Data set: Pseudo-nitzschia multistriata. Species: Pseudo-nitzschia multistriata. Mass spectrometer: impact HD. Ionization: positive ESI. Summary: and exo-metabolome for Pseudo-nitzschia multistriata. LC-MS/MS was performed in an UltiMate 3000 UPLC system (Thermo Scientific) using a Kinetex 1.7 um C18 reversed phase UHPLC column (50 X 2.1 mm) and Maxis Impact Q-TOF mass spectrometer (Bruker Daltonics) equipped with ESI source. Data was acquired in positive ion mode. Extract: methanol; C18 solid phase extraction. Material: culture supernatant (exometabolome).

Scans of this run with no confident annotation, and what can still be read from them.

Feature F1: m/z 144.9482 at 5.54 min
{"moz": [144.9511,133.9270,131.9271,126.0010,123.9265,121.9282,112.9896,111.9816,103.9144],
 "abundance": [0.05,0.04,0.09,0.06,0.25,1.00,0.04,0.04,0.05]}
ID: Reads as inorganic or metal-containing ion.

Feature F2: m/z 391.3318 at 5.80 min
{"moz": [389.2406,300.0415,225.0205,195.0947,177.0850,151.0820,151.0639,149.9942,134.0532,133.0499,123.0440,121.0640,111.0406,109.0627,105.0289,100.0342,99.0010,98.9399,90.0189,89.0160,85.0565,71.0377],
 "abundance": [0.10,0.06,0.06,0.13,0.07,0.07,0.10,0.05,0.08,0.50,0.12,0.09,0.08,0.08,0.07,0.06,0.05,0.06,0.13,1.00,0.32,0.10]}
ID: Small ions: 133.0499 C5H9O4+, 123.0440 C7H7O2+.

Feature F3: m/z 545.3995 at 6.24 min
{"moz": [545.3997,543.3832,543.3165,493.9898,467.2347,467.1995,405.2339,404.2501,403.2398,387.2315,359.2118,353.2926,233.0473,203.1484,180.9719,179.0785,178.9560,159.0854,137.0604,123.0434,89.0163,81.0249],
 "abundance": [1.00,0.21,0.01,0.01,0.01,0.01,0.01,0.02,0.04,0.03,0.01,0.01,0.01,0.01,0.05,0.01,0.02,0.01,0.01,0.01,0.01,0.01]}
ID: Candidate ion formulas, none certain: C29H57N2O5S+, score 0.09.

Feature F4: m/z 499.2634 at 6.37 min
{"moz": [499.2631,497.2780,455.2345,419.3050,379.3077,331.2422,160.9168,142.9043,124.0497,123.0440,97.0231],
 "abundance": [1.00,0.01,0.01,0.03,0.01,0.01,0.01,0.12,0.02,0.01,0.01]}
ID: Neutral losses: SO3 to 419.3050. Small ions: 123.0440 C7H7O2+.

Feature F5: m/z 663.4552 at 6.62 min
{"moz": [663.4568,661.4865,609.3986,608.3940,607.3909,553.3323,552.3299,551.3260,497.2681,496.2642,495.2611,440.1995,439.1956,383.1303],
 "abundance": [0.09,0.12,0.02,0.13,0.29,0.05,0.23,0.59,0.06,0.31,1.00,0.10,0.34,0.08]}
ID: Neutral losses: C4H8 to 607.3909. Ion formula C42H64O4P+; adduct and structure open. This scan alone may not settle the call.

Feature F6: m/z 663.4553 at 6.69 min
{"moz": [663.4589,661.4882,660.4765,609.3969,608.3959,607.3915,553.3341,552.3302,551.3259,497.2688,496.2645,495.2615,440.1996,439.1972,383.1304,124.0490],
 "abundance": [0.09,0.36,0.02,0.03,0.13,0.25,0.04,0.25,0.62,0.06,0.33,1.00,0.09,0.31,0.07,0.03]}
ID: Neutral losses: C4H8 to 607.3915. Ion formula C42H64O4P+; adduct and structure open. This scan alone may not settle the call.

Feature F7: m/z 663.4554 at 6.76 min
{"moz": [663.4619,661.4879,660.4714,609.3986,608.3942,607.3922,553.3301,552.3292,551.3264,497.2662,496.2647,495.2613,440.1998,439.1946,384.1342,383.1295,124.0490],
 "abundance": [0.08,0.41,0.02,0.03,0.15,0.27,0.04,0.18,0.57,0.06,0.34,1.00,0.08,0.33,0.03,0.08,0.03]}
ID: Neutral losses: C4H8 to 607.3922. Ion formula probably C42H64O4P+. Another ion of the same compound would help confirm this.

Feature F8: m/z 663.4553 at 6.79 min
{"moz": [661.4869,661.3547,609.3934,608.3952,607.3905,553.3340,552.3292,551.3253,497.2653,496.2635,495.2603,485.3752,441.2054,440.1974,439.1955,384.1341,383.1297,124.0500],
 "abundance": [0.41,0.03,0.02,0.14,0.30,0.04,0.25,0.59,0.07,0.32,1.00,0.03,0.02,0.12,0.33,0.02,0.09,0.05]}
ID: Neutral losses: C4H8 to 607.3905. Ion formula probably C42H64O4P+. Another ion of the same compound would help confirm this. Much of the strong signal is not assigned to this ion.

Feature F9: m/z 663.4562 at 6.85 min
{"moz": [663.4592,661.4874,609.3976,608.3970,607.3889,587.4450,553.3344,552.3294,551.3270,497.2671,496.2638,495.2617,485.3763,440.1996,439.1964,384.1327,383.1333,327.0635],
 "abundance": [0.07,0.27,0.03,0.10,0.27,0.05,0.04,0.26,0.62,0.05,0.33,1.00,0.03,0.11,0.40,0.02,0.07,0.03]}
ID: Ion formula probably C42H64O4P+. This scan alone may not settle the call.

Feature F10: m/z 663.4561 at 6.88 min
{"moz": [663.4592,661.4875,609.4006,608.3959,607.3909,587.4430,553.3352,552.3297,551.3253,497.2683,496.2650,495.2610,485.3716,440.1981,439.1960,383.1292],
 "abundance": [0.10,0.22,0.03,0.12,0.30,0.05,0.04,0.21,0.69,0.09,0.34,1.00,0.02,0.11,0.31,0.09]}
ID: Neutral losses: C4H8 to 607.3909. Ion formula probably C42H64O4P+. This scan alone may not settle the call.

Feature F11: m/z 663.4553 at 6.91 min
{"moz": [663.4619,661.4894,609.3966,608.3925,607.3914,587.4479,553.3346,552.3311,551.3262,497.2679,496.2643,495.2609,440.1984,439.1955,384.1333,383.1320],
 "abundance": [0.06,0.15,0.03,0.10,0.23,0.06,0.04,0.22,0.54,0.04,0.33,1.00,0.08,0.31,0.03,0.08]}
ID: Neutral losses: C4H8 to 607.3914. Ion formula C42H64O4P+; adduct and structure open. This scan alone may not settle the call.

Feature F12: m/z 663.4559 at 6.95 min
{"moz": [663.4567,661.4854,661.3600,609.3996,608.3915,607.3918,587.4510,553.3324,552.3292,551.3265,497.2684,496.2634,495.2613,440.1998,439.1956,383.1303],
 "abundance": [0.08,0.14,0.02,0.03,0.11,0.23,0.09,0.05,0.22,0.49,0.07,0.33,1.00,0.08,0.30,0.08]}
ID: Neutral losses: C4H8 to 607.3918. Ion formula probably C42H64O4P+. This scan alone may not settle the call.

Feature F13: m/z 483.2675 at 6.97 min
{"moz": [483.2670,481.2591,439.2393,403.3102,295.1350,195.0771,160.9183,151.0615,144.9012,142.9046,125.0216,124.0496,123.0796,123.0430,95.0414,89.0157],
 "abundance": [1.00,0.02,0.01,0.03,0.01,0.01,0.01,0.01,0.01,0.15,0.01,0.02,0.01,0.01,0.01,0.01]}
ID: Neutral losses: SO3 to 403.3102. Small ions: 151.0615 C6H7N4O+.

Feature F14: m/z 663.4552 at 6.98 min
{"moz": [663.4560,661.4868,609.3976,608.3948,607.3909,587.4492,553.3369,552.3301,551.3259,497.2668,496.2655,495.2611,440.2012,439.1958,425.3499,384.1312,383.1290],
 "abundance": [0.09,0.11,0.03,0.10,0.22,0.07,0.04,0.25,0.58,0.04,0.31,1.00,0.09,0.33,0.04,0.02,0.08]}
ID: Neutral losses: C4H8 to 607.3909. Ion formula C42H64O4P+; adduct and structure open. This scan alone may not settle the call.

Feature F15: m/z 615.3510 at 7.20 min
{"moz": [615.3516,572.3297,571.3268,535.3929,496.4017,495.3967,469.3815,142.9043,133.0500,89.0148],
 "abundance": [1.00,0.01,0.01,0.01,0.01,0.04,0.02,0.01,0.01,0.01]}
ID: Neutral losses: SO3 to 535.3929. Small ions: 133.0500 C5H9O4+.

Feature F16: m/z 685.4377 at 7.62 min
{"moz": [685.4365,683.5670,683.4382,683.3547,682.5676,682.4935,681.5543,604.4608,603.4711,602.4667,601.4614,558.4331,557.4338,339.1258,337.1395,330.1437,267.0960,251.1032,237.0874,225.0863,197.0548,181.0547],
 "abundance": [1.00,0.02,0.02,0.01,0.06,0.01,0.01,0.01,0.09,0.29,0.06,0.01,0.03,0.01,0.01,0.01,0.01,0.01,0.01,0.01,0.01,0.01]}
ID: Ion formula C42H63NaO4P+; adduct and structure open. Another ion of the same compound would help confirm this.

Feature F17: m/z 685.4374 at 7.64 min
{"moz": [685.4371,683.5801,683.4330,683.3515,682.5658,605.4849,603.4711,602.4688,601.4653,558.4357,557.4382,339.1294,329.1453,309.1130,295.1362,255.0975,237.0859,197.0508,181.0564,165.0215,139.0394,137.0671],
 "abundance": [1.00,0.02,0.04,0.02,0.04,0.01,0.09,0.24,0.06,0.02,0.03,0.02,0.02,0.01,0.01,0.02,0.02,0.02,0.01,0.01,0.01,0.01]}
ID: Ion formula probably C42H63NaO4P+. Another ion of the same compound would help confirm this.

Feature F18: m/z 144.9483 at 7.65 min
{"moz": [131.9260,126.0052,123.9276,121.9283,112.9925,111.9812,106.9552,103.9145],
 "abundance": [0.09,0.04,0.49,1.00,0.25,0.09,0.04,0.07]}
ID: Reads as inorganic or metal-containing ion.

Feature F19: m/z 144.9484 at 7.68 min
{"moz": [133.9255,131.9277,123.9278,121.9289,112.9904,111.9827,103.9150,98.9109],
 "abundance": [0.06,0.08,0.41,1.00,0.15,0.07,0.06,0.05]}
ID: Reads as inorganic or metal-containing ion.

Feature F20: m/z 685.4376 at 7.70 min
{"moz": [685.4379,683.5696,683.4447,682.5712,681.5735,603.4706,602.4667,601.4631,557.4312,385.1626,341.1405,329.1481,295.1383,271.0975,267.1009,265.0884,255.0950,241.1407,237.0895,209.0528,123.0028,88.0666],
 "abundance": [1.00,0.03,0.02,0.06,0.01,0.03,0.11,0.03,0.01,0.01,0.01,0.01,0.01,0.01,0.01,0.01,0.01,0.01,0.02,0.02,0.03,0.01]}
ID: Ion formula C42H63NaO4P+; adduct and structure open. Another ion of the same compound would help confirm this.

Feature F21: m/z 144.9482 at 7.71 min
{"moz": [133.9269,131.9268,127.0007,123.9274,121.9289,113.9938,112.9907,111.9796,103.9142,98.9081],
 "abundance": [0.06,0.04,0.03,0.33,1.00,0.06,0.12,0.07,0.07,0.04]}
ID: Reads as inorganic or metal-containing ion.

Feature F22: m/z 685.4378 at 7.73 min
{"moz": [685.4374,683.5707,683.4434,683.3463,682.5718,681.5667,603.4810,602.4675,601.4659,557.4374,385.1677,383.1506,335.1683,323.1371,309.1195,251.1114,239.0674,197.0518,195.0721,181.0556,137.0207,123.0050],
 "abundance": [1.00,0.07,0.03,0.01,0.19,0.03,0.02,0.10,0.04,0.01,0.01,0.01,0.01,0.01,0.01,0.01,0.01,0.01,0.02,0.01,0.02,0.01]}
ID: Ion formula C42H63NaO4P+; adduct and structure open. Another ion of the same compound would help confirm this.
